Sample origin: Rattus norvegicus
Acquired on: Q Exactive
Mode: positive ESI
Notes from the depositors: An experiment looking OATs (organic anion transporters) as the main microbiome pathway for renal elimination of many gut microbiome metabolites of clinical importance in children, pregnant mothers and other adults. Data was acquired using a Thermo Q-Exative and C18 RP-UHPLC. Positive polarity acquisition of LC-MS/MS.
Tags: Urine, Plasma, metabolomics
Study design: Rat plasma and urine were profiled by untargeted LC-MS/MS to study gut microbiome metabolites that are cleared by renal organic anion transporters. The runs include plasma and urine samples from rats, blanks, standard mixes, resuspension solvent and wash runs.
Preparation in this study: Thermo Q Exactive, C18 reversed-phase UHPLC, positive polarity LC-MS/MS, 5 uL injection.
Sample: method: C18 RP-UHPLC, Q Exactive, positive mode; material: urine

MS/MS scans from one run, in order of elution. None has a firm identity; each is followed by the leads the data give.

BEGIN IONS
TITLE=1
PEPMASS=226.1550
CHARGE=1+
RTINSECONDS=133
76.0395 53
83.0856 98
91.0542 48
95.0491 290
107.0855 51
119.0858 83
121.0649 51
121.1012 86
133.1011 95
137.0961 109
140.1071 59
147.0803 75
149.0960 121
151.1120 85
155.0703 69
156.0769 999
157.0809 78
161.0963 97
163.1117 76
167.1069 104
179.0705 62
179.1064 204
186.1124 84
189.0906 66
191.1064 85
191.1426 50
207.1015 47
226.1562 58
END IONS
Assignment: Ion C11H20N3O2+, likely [M+H]+ of C11H19N3O2; structure open. A better scan would help confirm this. Estimated probability 0.76.
Structure candidates for C11H19N3O2 [M+H]+, most likely first: CC(C)=CCCC(C(=O)O)C1CNC(N)=N1 0.13; CC1CCCC(C2CNC(N)=N2)C(=O)OC1 0.03; something else 0.84

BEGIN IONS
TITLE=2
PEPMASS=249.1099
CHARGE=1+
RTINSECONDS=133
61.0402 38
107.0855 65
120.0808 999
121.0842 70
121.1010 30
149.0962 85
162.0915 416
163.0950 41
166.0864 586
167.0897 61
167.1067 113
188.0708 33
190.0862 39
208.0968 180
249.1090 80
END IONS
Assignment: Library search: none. No confident formula. Small ions: 149.0962 C10H13O+, 120.0808 C8H10N+, 107.0855 C8H11+.

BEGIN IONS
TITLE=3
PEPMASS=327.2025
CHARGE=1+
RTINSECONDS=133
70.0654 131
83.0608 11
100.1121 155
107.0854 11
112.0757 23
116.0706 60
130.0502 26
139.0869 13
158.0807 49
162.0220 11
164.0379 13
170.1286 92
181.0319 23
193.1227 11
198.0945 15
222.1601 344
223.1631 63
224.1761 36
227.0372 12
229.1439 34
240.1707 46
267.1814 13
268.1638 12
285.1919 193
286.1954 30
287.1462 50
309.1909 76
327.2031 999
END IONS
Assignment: Ion C15H27N4O4+, likely [M+H]+ of C15H26N4O4; structure open. Likely class: Carboxylic acids and derivatives. Estimated probability 0.90.

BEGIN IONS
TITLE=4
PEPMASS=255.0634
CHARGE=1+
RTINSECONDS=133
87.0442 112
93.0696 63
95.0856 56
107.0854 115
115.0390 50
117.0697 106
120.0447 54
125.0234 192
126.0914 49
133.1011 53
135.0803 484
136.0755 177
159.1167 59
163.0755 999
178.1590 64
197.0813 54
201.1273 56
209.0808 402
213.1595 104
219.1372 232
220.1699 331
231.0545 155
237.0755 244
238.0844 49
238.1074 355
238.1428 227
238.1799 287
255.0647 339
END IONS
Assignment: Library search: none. No confident formula. Small ions: 125.0234 C6H5O3+, 117.0697 C9H9+, 95.0856 C7H11+, 93.0696 C7H9+, 87.0442 C4H7O2+.

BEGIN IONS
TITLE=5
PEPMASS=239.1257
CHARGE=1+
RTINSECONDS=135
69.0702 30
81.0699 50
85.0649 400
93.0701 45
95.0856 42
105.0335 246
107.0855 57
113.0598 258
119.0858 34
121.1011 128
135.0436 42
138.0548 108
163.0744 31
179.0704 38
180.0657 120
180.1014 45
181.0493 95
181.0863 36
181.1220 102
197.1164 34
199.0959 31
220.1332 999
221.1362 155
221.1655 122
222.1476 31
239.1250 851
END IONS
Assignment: Tentative composition C11H20NaO4+. The call may need more than this one scan.

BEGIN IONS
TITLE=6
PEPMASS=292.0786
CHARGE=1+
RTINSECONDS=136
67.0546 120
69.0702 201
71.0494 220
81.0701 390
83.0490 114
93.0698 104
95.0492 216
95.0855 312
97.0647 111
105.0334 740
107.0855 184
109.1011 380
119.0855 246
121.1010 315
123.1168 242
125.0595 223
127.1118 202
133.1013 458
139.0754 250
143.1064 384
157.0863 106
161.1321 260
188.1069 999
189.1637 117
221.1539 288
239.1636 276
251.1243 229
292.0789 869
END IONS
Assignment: Ion C12H15NNaO6+, likely [M+Na]+ of C12H15NO6; structure open. This ion alone may not settle the call. Estimated probability 0.81.

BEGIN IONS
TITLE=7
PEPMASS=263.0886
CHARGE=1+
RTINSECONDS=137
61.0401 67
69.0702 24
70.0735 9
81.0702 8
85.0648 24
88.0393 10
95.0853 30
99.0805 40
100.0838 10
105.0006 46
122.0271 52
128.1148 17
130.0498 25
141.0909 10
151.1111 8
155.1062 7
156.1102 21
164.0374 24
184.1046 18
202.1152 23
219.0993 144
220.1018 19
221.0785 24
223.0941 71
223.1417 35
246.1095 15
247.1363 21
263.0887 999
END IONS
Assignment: The ion is C12H16NaO5+. This ion alone may not settle the call.

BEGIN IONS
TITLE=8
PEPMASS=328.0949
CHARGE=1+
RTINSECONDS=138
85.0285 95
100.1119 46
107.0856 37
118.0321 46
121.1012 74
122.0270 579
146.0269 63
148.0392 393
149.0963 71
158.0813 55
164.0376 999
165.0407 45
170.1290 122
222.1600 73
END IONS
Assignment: Ion C13H18N3O5S+, likely [M+NH4]+ of C13H14N2O5S; structure open. This ion alone may not settle the call. Estimated probability 0.74.

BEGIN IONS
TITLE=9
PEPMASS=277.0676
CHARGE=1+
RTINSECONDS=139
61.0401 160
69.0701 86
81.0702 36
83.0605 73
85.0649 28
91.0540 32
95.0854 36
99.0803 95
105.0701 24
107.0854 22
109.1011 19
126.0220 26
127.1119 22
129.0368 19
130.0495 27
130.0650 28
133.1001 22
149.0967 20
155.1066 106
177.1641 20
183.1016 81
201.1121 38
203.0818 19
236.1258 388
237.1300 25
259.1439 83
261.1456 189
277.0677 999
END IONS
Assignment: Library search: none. No confident formula. Small ions: 130.0650 C9H8N+, 130.0495 C5H8NO3+, 95.0854 C7H11+, 91.0540 C7H7+, 85.0649 C5H9O+, 83.0605 C4H7N2+, 81.0702 C6H9+, 69.0701 C5H9+.

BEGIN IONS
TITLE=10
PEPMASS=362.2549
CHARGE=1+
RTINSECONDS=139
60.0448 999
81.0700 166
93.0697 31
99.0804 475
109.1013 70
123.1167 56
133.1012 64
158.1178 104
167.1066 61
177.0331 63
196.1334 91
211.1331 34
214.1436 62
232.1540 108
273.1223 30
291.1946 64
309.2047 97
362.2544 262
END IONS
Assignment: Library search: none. Tentative formulas, best first: C18H36NO6+ (score 0.87, explains 91%). If right, neutral C18H35NO6, [M+H]+. Small ions: 158.1178 C8H16NO2+, 133.1012 C10H13+, 123.1167 C9H15+, 109.1013 C8H13+, 81.0700 C6H9+, 60.0448 C2H6NO+.

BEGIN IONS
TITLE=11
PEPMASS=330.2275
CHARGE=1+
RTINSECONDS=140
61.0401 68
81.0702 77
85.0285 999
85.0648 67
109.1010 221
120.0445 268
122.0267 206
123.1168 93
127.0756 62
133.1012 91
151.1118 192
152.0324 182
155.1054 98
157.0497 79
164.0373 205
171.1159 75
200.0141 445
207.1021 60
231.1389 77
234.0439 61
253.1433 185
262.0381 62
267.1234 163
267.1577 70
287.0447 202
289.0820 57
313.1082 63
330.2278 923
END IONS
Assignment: Tentative composition C17H32NO5+. Likely class: Fatty Acyls. Estimated probability 0.86.

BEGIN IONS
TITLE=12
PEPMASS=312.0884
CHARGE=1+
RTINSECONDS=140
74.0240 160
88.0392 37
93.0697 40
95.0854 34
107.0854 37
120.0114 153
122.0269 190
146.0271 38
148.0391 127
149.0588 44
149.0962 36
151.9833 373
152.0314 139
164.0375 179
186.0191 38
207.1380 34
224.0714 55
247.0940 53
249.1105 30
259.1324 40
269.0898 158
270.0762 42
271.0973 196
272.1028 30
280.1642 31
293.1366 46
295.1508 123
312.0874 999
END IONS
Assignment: Ion C12H19NNaO5S+, likely [M+Na]+ of C12H19NO5S; structure open. Likely class: Carboxylic acids and derivatives. This ion alone may not settle the call. Estimated probability 0.92.

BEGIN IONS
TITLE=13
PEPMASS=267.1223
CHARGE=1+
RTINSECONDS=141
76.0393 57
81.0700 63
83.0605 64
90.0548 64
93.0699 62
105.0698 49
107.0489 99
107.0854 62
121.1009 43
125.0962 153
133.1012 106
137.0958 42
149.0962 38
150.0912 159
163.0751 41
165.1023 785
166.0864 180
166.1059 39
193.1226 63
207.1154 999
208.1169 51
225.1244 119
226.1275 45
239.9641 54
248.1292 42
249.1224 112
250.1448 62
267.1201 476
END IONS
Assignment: Tentative composition C14H19O5+. This ion alone may not settle the call. Much of the strong signal is not assigned to this ion.

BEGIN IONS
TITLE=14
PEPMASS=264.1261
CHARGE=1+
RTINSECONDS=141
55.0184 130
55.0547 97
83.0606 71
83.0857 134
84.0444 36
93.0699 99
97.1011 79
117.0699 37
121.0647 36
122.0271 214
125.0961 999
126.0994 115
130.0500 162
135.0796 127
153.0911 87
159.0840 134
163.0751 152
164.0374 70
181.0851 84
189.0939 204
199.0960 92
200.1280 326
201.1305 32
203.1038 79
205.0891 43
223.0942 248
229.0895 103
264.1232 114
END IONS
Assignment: Ion C11H22NO4S+, likely [M+H]+ of C11H21NO4S; structure open. Likely class: Carboxylic acids and derivatives. A better scan would help confirm this. Estimated probability 0.82.

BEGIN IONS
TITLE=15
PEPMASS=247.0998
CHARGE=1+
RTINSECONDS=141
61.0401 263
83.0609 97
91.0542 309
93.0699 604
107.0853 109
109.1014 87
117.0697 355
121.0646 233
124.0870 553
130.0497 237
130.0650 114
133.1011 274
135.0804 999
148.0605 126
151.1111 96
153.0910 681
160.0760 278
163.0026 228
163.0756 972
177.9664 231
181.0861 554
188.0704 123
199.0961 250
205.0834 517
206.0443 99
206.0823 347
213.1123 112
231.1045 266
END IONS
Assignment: Tentative composition C11H19O4S+. This ion alone may not settle the call. Estimated probability 0.69.

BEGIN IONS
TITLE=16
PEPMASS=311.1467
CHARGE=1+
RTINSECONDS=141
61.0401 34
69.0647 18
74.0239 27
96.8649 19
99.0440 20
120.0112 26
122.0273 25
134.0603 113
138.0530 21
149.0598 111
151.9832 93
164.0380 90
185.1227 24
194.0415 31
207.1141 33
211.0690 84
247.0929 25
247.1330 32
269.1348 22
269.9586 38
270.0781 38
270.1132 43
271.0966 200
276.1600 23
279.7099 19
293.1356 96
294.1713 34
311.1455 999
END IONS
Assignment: The ion is C14H24NaO6+. A better scan would help confirm this.

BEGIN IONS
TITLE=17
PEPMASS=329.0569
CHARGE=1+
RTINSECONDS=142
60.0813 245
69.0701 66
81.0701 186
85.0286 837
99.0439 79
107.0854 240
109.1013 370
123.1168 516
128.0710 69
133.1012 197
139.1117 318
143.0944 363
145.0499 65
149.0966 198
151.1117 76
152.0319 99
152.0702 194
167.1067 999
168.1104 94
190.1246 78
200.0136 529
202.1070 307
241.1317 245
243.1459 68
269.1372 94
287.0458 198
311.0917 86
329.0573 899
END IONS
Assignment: The ion is C14H14N2NaO4S+. This ion alone may not settle the call.

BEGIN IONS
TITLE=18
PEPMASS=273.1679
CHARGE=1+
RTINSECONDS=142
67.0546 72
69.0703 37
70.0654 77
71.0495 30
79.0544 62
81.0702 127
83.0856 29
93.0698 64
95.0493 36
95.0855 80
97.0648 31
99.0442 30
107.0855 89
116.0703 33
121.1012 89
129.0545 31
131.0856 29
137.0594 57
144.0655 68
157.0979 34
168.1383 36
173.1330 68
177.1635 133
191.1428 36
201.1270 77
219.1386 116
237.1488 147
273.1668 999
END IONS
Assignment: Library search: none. No confident formula. Small ions: 173.1330 C13H17+, 121.1012 C9H13+, 107.0855 C8H11+, 95.0855 C7H11+, 93.0698 C7H9+, 81.0702 C6H9+, 70.0654 C4H8N+, 67.0546 C5H7+.

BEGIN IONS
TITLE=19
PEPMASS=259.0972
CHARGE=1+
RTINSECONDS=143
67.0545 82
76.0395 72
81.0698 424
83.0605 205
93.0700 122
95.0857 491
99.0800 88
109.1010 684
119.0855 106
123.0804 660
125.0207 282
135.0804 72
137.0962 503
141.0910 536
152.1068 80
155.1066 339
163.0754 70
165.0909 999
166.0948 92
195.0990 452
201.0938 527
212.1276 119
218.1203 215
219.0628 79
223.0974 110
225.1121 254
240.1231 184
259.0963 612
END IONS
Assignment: Ion C10H20NaO4S+, likely [M+Na]+ of C10H20O4S; structure open. This ion alone may not settle the call. Estimated probability 0.87.
